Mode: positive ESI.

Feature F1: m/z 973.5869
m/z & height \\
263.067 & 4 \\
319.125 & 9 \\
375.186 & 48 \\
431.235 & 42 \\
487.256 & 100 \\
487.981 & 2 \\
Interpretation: Best ion formula, uncertain: C58H87O8P2+. A better scan would help confirm this. (p = 0.82). Observed at 6.0 min.
Structure candidates for C29H43O4P [2M+H]+, most likely first: CC(C)(C)c1cc2c(c(C(C)(C)C)c1)OP(=O)(O)Oc1c(cc(C(C)(C)C)cc1C(C)(C)C)C2, p=0.30; other, p=0.70
Annotated peaks: 431.235 = C25H36O4P+; 375.186 = C18H33O4P2+

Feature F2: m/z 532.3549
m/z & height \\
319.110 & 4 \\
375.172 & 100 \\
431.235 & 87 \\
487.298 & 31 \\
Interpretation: Mass differences fit C2H7N to 487.298. Tentative formulas, best first: C31H51NO4P+ (100% of fragment height). The first would be C31H50NO4P as [M+H]+. Assuming C31H51NO4P+: main product ions: 487.298 C29H44O4P+, 431.235 C25H36O4P+, 375.172 C21H28O4P+. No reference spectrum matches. Observed at 6.0 min.

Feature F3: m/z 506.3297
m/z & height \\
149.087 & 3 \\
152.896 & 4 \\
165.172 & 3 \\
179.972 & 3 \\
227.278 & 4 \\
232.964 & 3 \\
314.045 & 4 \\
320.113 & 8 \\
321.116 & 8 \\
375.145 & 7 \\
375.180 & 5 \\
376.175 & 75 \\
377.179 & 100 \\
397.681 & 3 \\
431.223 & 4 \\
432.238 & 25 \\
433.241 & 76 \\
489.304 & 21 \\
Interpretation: Best ion formula, uncertain: C29H47NO4P+. The selected precursor is its M+2 isotope peak. Observed at 6.1 min.

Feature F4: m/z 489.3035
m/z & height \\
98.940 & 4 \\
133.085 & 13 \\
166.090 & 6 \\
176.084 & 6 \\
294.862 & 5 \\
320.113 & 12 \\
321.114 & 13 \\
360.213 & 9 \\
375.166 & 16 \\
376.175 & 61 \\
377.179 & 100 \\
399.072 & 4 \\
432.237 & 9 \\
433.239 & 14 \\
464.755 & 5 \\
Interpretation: Best ion formula, uncertain: C29H44O4P+. The selected precursor is its M+2 isotope peak. Observed at 6.1 min.

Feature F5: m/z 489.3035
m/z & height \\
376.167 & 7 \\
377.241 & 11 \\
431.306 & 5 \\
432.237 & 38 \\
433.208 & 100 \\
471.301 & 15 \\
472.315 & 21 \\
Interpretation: Best ion formula, uncertain: C29H44O4P+. The selected precursor is its M+2 isotope peak. Observed at 6.1 min.

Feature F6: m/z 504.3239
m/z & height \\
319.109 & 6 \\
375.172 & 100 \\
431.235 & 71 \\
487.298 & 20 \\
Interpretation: Best ion formula, uncertain: C29H47NO4P+. (p = 0.59). Observed at 6.1 min.
Structure candidates for C29H43O4P [M+NH4]+, most likely first: CC(C)(C)c1cc2c(c(C(C)(C)C)c1)OP(=O)(O)Oc1c(cc(C(C)(C)C)cc1C(C)(C)C)C2, p=0.47; other, p=0.53
Annotated peaks: 487.298 = C29H44O4P+; 431.235 = C25H36O4P+; 375.172 = C21H28O4P+; 319.109 = C17H20O4P+

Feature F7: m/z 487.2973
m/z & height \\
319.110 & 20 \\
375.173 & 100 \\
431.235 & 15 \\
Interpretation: Tentatively CC(C)(C)c1cc2c(c(C(C)(C)C)c1)OP(=O)(O)Oc1c(cc(C(C)(C)C)cc1C(C)(C)C)C2 (C29H43O4P, [M+H]+). Class: Organic phosphoric acids and derivatives. (p = 0.54). Observed at 6.1 min.
Structure candidates for C29H43O4P [M+H]+, most likely first: CC(C)(C)c1cc2c(c(C(C)(C)C)c1)OP(=O)(O)Oc1c(cc(C(C)(C)C)cc1C(C)(C)C)C2, p=0.54; CC(C)(C)c1ccc2c(C(C)(C)C)c1Cc1c(C(C)(C)C)ccc(c1C(C)(C)C)OP(=O)(O)O2, p=0.04; COP1(=O)Oc2c(cc(C(C)(C)C)cc2C(C)(C)C)-c2cc(C(C)(C)C)cc(C(C)(C)C)c2O1, p=0.04; CC(C)(C)c1cc2c(c(C(C)(C)C)c1)Cc1c(cc(C(C)(C)C)cc1C(C)(C)C)OP(=O)(O)O2, p=0.04; other, p=0.34
Annotated peaks: 431.235 = C25H36O4P+; 375.173 = C21H28O4P+; 319.110 = C17H20O4P+

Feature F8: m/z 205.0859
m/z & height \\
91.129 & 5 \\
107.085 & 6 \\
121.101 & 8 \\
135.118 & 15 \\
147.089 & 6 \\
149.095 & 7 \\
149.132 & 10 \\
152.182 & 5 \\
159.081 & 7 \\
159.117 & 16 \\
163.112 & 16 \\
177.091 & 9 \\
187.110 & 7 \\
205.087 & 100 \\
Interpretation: Best ion formula, uncertain: C12H13O3+. A better scan would help confirm this. Observed at 6.2 min.

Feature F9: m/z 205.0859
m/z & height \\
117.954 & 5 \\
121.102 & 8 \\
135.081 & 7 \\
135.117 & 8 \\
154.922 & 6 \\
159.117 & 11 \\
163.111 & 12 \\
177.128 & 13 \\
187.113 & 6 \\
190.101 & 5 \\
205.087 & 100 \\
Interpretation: Best ion formula, uncertain: C12H13O3+. A better scan would help confirm this. Observed at 6.4 min.

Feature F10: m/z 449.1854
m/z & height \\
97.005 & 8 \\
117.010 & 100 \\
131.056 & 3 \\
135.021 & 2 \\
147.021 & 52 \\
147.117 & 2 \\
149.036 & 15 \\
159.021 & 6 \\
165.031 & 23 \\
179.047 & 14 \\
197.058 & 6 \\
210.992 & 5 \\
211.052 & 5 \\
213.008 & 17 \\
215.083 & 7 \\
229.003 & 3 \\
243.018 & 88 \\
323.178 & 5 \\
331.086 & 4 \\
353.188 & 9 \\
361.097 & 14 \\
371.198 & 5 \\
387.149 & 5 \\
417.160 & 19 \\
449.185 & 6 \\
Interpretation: Best ion formula, uncertain: C20H35O7P2+. (p = 0.58). Observed at 6.4 min.
Annotated peaks: 449.185 = precursor; 417.160 = C19H31O6P2+; 387.149 = C18H29O5P2+; 361.097 = C15H23O6P2+; 353.188 = C19H30O4P+; 323.178 = C18H28O3P+; 243.018 = C6H13O6P2+; 215.083 = C10H16O3P+; 213.008 = C5H11O5P2+; 211.052 = C10H12O3P+; 210.992 = C5H9O5P2+; 179.047 = C6H12O4P+; 165.031 = C5H10O4P+; 159.021 = C6H8O3P+; 149.036 = C5H10O3P+; 147.021 = C5H8O3P+; 97.005 = CH6O3P+

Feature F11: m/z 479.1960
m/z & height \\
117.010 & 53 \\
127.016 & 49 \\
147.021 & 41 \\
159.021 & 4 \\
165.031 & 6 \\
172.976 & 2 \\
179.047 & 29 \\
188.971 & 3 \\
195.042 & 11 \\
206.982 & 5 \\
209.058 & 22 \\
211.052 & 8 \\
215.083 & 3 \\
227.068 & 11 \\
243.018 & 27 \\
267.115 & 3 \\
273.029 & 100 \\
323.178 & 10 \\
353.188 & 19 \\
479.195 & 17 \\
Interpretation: Likely formula C21H36O8P2 ([M+H]+, ion C21H37O8P2+). (p = 0.81). Observed at 6.4 min.
Structure candidates for C21H36O8P2 [M+H]+, most likely first: COP(=O)(OC)OCC1(CO)COP(Oc2ccc(C(C)(C)C)cc2C(C)(C)C)OC1 (in silico), p=0.13; other, p=0.87
Annotated peaks: 479.195 = precursor; 353.188 = C19H30O4P+; 323.178 = C18H28O3P+; 273.029 = C7H15O7P2+; 243.018 = C6H13O6P2+; 211.052 = C10H12O3P+; 209.058 = C7H14O5P+; 206.982 = C2H9O7P2+; 195.042 = C6H12O5P+; 179.047 = C6H12O4P+; 165.031 = C5H10O4P+; 159.021 = C6H8O3P+; 147.021 = C5H8O3P+; 127.016 = C2H8O4P+

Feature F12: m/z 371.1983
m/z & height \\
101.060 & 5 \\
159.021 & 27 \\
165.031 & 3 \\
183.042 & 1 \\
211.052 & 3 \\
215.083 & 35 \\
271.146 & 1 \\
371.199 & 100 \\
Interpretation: Likely metal adduct ion. (p = 0.51). Observed at 6.5 min.

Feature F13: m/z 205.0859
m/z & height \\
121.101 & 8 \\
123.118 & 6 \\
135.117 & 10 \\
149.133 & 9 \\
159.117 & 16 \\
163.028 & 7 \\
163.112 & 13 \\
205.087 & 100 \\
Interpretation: Best ion formula, uncertain: C12H13O3+. A better scan would help confirm this. Observed at 6.5 min.

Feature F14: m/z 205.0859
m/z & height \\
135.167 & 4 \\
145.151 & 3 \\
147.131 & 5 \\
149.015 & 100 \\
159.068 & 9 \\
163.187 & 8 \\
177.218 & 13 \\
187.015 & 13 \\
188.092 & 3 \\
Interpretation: The ion is C12H13O3+. A better scan would help confirm this. Much of the strong signal is not assigned to this ion. Observed at 6.5 min.

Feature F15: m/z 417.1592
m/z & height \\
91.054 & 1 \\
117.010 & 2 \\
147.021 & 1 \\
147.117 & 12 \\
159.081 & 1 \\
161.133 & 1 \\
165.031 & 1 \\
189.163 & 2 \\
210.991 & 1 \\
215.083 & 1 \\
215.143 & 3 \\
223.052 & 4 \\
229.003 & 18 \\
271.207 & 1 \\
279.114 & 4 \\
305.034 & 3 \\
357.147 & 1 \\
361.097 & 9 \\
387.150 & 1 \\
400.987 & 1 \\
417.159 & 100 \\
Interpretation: Tentatively CC(C)(C)c1ccc(OP2OCC3(COP(O)OC3)CO2)c(C(C)(C)C)c1 (C19H30O6P2, [M+H]+). (p = 0.58). Observed at 6.5 min.
Structure candidates for C19H30O6P2 [M+H]+, most likely first: CC(C)(C)c1ccc(OP2OCC3(COP(O)OC3)CO2)c(C(C)(C)C)c1, p=0.58; other, p=0.42
Annotated peaks: 417.159 = precursor; 361.097 = C15H23O6P2+; 305.034 = C11H15O6P2+; 279.114 = C15H20O3P+; 229.003 = C5H11O6P2+; 223.052 = C11H12O3P+; 215.143 = C15H19O+; 215.083 = C10H16O3P+; 189.163 = C14H21+; 161.133 = C12H17+; 159.081 = C11H11O+; 147.117 = C11H15+; 147.021 = C5H8O3P+; 91.054 = C7H7+

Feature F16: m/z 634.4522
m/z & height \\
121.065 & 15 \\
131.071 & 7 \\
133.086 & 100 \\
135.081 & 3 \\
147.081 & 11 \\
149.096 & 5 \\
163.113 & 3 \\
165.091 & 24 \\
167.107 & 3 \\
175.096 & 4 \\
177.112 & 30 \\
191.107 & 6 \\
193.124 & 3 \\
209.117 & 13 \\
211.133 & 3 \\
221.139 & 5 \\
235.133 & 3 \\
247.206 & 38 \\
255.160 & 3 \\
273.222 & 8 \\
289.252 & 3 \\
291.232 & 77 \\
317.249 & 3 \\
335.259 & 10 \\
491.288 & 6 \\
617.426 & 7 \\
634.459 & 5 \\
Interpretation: Tentatively Nonoxynol-9, CCCCCCCCCc1ccc(OCCOCCOCCOCCOCCOCCOCCOCCOCCO)cc1 (C33H60O10, [M+NH4]+). Class: Phenol ethers. (p = 0.53). Observed at 6.6 min.
Structure candidates for C33H60O10 [M+NH4]+, most likely first: Nonoxynol-9, CCCCCCCCCc1ccc(OCCOCCOCCOCCOCCOCCOCCOCCOCCO)cc1, p=0.53; CCC(C)CCC(CC)c1ccc(OCCOCCOCCOCCOCCOCCOCCOCCOCCO)cc1, p=0.07; CCC(C)CC(C)(CC)c1ccc(OCCOCCOCCOCCOCCOCCOCCOCCOCCO)cc1, p=0.06; CCCCCCC(C)(C)c1ccc(OCCOCCOCCOCCOCCOCCOCCOCCOCCO)cc1, p=0.05; other, p=0.29
Annotated peaks: 634.459 = precursor; 617.426 = C33H61O10+; 335.259 = C21H35O3+; 291.232 = C19H31O2+; 273.222 = C19H29O+; 247.206 = C17H27O+; 221.139 = C10H21O5+; 209.117 = C12H17O3+; 191.107 = C12H15O2+; 177.112 = C8H17O4+; 165.091 = C10H13O2+; 149.096 = C10H13O+; 147.081 = C10H11O+; 133.086 = C6H13O3+; 131.071 = C6H11O3+; 121.065 = C8H9O+

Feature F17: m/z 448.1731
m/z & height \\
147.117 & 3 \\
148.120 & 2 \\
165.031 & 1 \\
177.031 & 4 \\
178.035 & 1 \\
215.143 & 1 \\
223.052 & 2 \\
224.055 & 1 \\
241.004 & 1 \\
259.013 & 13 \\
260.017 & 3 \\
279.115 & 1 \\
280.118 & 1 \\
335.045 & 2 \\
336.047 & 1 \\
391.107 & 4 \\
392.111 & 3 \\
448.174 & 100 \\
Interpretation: Best ion formula, uncertain: C24H27NNaO6+. Observed at 6.6 min.

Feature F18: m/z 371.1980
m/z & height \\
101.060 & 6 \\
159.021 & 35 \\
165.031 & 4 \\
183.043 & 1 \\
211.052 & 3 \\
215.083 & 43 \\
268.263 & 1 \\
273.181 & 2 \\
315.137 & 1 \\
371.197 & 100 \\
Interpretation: Likely metal adduct ion. (p = 0.51). Observed at 6.6 min.

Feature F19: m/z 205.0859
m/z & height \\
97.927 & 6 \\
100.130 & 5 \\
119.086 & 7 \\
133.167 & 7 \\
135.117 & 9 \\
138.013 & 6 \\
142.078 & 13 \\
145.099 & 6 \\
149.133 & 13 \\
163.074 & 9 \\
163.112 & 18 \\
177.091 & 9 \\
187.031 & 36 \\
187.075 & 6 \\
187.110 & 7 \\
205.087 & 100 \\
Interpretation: Best ion formula, uncertain: C12H13O3+. A better scan would help confirm this. Observed at 6.7 min.

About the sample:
Acquired on: LTQ Velos ETD
Sample: method: lipidomics LC-MS/MS positive mode; run type: pooled QC
Dataset: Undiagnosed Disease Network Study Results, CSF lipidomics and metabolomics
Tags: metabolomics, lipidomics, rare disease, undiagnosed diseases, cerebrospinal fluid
